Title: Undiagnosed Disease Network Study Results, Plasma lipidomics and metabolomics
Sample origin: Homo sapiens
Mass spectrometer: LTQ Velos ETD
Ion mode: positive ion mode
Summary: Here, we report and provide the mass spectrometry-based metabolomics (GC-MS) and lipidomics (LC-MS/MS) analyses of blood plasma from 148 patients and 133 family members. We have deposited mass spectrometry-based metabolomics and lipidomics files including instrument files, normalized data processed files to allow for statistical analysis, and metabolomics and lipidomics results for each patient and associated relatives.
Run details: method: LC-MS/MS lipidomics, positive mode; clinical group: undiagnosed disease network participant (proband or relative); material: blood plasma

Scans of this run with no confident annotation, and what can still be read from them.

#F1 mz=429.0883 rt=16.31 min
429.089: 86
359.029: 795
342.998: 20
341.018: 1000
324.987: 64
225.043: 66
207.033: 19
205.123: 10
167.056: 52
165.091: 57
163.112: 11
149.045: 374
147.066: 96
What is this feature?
Likely siloxane background ion.

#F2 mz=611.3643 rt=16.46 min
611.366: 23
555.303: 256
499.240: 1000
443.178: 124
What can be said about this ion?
Best ion formula, uncertain: C40H52O3P+. Likely class: Benzene and substituted derivatives.
Assigned peaks: m/z 443.178 C28H28O3P+; m/z 499.240 C32H36O3P+; m/z 555.303 C36H44O3P+ loss of C4H8; m/z 611.366 C40H52O3P+ (precursor)
Possible structures for C40H51O3P [M+H]+ (probability): CC(C)(C)c1ccc(OP(Oc2ccc(-c3ccccc3)cc2)Oc2ccc(C(C)(C)C)cc2C(C)(C)C)c(C(C)(C)C)c1 (in silico) (0.10); other (0.90)

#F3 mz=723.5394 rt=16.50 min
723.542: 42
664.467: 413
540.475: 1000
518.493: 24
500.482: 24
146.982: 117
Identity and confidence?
Tentatively the lipid SM 34:2;O2 (C39H77N2O6P, [M+Na]+).
Assigned peaks: m/z 146.982 C2H5NaO4P+; m/z 540.475 C34H63NNaO2+; m/z 664.467 C36H68NNaO6P+ loss of C3H9N; m/z 723.542 C39H77N2NaO6P+ (precursor)

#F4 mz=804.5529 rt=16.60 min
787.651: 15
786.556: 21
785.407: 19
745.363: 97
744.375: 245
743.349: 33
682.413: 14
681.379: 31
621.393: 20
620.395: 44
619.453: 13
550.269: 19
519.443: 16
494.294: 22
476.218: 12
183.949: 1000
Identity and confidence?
Composition C46H79NO8P+; not identified further. A better scan would help confirm this. Some main peaks are unassigned, so the spectrum may be mixed.

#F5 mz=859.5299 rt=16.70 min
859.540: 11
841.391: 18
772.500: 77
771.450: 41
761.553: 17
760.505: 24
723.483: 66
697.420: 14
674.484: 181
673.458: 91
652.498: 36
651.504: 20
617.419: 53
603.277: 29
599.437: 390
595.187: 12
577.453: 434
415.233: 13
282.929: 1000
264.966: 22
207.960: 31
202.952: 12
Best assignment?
Best ion formula, uncertain: C43H81NaO13P+. A better scan would help confirm this.

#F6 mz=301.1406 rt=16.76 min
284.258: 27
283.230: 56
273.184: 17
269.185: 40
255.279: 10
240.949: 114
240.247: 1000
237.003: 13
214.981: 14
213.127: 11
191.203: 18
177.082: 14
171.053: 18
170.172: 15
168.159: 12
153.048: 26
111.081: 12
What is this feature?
Composition C16H22NaO4+; not identified further. This ion alone may not settle the call. Some main peaks are unassigned, so the spectrum may be mixed.

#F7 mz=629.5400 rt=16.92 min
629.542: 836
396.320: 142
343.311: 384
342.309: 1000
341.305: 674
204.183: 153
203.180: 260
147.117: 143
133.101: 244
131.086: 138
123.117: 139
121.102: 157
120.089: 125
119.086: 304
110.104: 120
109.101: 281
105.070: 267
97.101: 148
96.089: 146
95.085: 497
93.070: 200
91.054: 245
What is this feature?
Best ion formula, uncertain: C41H71O4+. Likely class: Glycerolipids. What was isolated is the M+2 isotope of that ion.

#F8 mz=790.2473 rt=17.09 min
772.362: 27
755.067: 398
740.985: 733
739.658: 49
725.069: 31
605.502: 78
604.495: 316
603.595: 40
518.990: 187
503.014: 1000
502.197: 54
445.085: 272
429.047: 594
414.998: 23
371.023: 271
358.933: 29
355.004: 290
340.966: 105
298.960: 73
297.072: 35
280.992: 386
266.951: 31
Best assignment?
Likely siloxane background ion. A better scan would help confirm this.

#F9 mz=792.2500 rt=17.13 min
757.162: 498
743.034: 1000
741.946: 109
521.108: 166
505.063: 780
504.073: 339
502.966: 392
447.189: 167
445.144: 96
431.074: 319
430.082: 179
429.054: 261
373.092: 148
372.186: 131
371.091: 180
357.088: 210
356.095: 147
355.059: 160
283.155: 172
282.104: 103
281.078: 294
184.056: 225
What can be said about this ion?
Likely siloxane background ion. A better scan would help confirm this.

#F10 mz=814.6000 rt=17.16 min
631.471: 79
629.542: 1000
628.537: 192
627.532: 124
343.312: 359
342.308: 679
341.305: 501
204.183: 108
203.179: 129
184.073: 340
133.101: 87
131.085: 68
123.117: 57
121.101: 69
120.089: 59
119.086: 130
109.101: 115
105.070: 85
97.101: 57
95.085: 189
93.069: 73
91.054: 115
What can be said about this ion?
Small ions: 133.101 C10H13+, 131.085 C10H11+, 123.117 C9H15+, 121.101 C9H13+, 119.086 C9H11+, 109.101 C8H13+, 105.070 C8H9+, 97.101 C7H13+, 95.085 C7H11+, 93.069 C7H9+, 91.054 C7H7+.

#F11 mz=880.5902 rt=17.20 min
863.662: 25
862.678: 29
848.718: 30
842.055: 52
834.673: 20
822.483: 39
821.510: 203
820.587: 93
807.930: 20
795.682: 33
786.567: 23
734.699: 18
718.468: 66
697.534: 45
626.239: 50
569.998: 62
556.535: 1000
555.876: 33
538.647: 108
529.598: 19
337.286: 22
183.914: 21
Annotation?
Tentatively the lipid PI 36:2 (C45H83O13P, [M+NH4]+). A better scan would help confirm this.
Assigned peaks: m/z 718.468 C37H69NO10P+

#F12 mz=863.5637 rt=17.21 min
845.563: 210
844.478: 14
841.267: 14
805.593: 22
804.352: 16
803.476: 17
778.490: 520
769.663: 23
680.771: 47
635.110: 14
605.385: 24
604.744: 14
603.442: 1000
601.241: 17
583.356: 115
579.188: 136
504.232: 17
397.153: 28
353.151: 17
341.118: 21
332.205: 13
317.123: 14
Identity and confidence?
Best ion formula, uncertain: C45H84O13P+. A better scan would help confirm this.

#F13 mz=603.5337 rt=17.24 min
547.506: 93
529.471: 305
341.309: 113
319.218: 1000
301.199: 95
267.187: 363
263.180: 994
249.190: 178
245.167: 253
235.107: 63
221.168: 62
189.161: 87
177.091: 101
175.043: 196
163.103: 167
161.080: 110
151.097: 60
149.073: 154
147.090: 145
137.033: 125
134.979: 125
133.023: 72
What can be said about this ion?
Best ion formula, uncertain: C39H71O4+. Some main peaks are unassigned, so the spectrum may be mixed.

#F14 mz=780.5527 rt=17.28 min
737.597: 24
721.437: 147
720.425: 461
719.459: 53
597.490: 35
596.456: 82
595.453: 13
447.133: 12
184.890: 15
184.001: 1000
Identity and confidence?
Probably PC 36:5, C44H78NO8P, as [M+H]+. A better scan would help confirm this.
Assigned peaks: m/z 184.001 C3H7NO6P+

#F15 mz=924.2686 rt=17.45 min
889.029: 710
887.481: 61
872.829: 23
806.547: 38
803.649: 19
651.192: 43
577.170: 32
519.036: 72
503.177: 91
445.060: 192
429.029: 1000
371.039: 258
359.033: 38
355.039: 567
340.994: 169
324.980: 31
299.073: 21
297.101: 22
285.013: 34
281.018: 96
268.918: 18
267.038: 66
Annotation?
Likely siloxane background ion. A better scan would help confirm this.

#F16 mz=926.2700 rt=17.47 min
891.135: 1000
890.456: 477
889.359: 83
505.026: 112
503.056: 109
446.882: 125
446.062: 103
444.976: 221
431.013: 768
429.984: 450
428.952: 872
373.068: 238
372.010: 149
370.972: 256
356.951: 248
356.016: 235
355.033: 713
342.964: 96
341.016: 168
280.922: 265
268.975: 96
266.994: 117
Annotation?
Likely siloxane background ion. A better scan would help confirm this.

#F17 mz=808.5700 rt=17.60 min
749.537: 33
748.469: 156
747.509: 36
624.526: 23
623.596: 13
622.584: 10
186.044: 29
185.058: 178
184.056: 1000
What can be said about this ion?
Best ion formula, uncertain: C42H83NO11P+. A better scan would help confirm this. Some main peaks are unassigned, so the spectrum may be mixed.

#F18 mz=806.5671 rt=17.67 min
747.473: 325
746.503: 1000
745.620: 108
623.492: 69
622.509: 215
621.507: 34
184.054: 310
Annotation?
Best ion formula, uncertain: C46H81NO8P+. A better scan would help confirm this. Some main peaks are unassigned, so the spectrum may be mixed.

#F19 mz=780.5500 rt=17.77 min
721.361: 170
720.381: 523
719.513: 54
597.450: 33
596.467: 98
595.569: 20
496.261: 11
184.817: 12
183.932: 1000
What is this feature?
Best ion formula, uncertain: C44H79NO8P+. A better scan would help confirm this. Some main peaks are unassigned, so the spectrum may be mixed.

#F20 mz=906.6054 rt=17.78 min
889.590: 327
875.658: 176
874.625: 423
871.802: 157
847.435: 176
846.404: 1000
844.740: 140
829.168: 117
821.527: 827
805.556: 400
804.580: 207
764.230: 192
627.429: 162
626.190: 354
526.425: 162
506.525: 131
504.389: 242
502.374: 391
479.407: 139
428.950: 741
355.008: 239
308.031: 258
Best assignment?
Best ion formula, uncertain: C47H89NO13P+. This ion alone may not settle the call.

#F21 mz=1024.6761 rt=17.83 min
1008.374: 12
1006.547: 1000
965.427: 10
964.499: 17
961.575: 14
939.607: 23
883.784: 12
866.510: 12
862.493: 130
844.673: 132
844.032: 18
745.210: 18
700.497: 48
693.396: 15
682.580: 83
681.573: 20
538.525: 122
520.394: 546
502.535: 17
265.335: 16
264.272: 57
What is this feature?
Best ion formula, uncertain: C52H98NO18+. Some main peaks are unassigned, so the spectrum may be mixed.

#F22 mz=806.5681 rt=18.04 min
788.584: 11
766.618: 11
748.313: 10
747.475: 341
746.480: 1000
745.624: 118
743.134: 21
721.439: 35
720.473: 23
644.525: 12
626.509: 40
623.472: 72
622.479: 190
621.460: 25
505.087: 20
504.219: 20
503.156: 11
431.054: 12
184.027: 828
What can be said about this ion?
Best ion formula, uncertain: C46H81NO8P+. Some main peaks are unassigned, so the spectrum may be mixed.
